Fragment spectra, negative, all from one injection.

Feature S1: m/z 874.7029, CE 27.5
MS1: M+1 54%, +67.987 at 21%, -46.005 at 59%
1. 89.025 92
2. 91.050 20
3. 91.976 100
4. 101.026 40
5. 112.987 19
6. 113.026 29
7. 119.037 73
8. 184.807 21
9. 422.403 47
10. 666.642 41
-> By mass alone: 113.026 C5H5O3-, 89.025 C3H5O3-. Formula: undetermined. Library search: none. Retention time: 16.3 min.

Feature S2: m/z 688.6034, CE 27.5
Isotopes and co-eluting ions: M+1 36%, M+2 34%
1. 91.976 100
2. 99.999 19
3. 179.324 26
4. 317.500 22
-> Ion formula C41H83ClNO4-; adduct and structure open. This ion alone may not settle the call. Some main peaks are unassigned, so the spectrum may be mixed. Retention time: 16.7 min.

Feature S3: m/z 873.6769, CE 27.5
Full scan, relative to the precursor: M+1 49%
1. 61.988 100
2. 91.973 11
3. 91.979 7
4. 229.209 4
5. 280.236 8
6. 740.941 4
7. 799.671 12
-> Tentative composition C49H95NO9P-. What was isolated is the M+1 isotope of that ion. Retention time: 16.9 min.

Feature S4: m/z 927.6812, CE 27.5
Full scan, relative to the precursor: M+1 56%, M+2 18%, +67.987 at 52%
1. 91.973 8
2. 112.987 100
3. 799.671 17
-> Tentative composition C49H97N2NaO10P-. This ion alone may not settle the call. Retention time: 16.7 min.

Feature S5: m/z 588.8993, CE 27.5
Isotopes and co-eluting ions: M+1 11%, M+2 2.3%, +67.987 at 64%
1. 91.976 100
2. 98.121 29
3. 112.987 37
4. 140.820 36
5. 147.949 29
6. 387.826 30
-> Likely inorganic or metal-containing ion. Retention time: 17.0 min.

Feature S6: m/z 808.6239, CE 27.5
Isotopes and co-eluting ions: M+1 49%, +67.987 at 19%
1. 91.977 66
2. 203.110 11 "C13H15O2-"
3. 242.838 12
4. 245.954 12
5. 272.897 12
6. 288.230 13
7. 303.233 100 "C20H31O2-"
-> Ion C47H87NO7P-, likely [M-H]- of C47H88NO7P; structure open. Class: Glycerophospholipids. This scan alone may not settle the call. Retention time: 16.8 min.

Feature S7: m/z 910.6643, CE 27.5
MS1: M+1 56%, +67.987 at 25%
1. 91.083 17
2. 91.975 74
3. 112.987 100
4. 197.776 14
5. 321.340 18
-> Probably HexCer 41:1;O2, C47H91NO8, as [M+CF3COO]-. This ion alone may not settle the call. Retention time: 16.2 min.

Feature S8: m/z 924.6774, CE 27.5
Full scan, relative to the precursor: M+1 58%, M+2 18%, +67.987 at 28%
1. 68.996 11 "CH2NaO2-"
2. 75.077 9
3. 90.899 7
4. 91.974 41
5. 112.987 100 "C2H2NaO4-"
6. 423.499 10 "C30H63-"
7. 509.904 11
8. 620.061 9
9. 892.620 11
-> Tentatively the lipid HexCer 43:1;O4 (C49H95NO10, [M-H+HCOONa]-). This ion alone may not settle the call. Retention time: 16.9 min.

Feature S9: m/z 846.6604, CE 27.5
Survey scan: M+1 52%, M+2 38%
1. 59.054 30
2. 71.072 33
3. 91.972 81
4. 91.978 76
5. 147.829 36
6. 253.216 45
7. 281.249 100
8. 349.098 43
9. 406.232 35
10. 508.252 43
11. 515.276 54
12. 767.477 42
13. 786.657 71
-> Tentatively the lipid PC O-38:1 (C46H92NO7P, [M+HCOO]-). Some main peaks are unassigned, so the spectrum may be mixed. Retention time: 16.9 min.

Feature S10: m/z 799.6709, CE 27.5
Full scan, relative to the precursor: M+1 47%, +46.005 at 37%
1. 78.959 33 "O3P-"
2. 86.888 7
3. 91.972 18
4. 91.978 21
5. 110.074 7
6. 122.920 7
7. 168.044 100 "C4H11NO4P-"
8. 209.209 9
9. 324.239 9
10. 799.670 89 "precursor"
-> Ion C46H92N2O6P-, likely [M-H]- of C46H93N2O6P; structure open. Retention time: 16.7 min.

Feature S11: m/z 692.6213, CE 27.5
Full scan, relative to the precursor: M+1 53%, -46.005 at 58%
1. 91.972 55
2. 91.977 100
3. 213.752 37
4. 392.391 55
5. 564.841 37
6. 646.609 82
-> Ion formula C43H82NO5-; adduct and structure open. Some main peaks are unassigned, so the spectrum may be mixed. Retention time: 17.0 min.

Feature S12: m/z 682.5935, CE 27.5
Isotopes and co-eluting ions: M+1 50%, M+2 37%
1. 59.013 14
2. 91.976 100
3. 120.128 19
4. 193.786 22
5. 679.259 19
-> Ion formula C42H81ClNO3-; adduct and structure open. This ion alone may not settle the call. Some main peaks are unassigned, so the spectrum may be mixed. Retention time: 16.6 min.

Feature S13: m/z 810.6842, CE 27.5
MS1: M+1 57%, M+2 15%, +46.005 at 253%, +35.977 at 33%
1. 59.014 88 "C2H3O2-"
2. 71.014 68 "C3H3O2-"
3. 72.073 7
4. 83.014 5 "C4H3O2-"
5. 85.030 8 "C4H5O2-"
6. 89.025 100 "C3H5O3-"
7. 91.975 15
8. 101.025 73 "C4H5O3-"
9. 113.026 42 "C5H5O3-"
10. 119.036 49 "C4H7O4-"
11. 131.036 5 "C5H7O4-"
12. 161.047 4 "C6H9O5-"
13. 237.223 14 "C16H29O-"
14. 263.238 11 "C18H31O-"
15. 349.347 10 "C24H45O-"
16. 366.374 7 "C24H48NO-"
17. 367.361 17 "C24H47O2-"
18. 392.391 36 "C26H50NO-"
19. 408.385 6 "C26H50NO2-"
20. 600.607 5 "C41H78NO-"
21. 618.622 9 "C41H80NO2-"
22. 648.630 96 "C42H82NO3-"
-> Ion C48H92NO8-, likely [M-H]- of C48H93NO8; structure open. Retention time: 17.0 min.

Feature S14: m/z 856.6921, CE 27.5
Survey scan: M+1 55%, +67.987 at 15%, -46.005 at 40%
1. 60.057 12
2. 71.014 40 "C3H3O2-"
3. 72.073 11
4. 85.905 13
5. 89.025 75 "C3H5O3-"
6. 91.977 65
7. 101.025 49 "C4H5O3-"
8. 113.026 17 "C5H5O3-"
9. 119.037 39 "C4H7O4-"
10. 121.103 15 "C9H13-"
11. 364.814 17
12. 367.354 14
13. 370.757 13
14. 557.667 14
15. 648.632 100 "C42H82NO3-"
16. 819.981 17
-> Tentative composition C49H94NO10-. This ion alone may not settle the call. Retention time: 17.1 min.

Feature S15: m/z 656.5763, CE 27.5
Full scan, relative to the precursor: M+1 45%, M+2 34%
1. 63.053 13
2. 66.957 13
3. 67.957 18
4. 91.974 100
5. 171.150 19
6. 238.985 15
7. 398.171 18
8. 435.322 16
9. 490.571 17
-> Likely inorganic or metal-containing ion. Retention time: 16.7 min.

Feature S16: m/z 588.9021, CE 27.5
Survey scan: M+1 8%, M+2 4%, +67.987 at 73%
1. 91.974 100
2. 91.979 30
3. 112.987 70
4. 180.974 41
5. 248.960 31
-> Likely inorganic or metal-containing ion. Retention time: 16.4 min.

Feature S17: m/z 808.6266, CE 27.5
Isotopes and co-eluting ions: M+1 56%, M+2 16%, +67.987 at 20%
1. 91.971 9
2. 91.977 22
3. 331.265 100 "C22H35O2-"
4. 379.683 5
5. 413.930 5
6. 463.838 5
7. 494.363 14 "C25H53NO6P-"
-> Ion C47H87NO7P-, likely [M-H]- of C47H88NO7P; structure open. This scan alone may not settle the call. Retention time: 16.2 min.

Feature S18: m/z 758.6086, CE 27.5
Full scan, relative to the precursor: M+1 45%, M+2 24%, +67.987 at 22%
1. 91.975 8
2. 281.249 100 "C18H33O2-"
3. 309.280 4 "C20H37O2-"
4. 494.359 9 "C25H53NO6P-"
-> Ion C43H85NO7P-, likely [M-H]- of C43H86NO7P; structure open. Class: Glycerophospholipids. Retention time: 16.6 min.

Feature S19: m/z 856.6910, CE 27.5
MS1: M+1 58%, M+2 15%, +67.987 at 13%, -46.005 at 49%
1. 89.025 29 "C3H5O3-"
2. 91.976 100
3. 112.994 14
4. 113.026 17 "C5H5O3-"
5. 119.037 25
6. 147.976 21
7. 648.632 55 "C42H82NO3-"
8. 683.370 22
9. 847.224 23
-> Tentative composition C49H94NO10-. Retention time: 16.7 min.

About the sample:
Mass spectrometer: Thermo Q Exactive Orbitrap
Run type: pooled QC
Sample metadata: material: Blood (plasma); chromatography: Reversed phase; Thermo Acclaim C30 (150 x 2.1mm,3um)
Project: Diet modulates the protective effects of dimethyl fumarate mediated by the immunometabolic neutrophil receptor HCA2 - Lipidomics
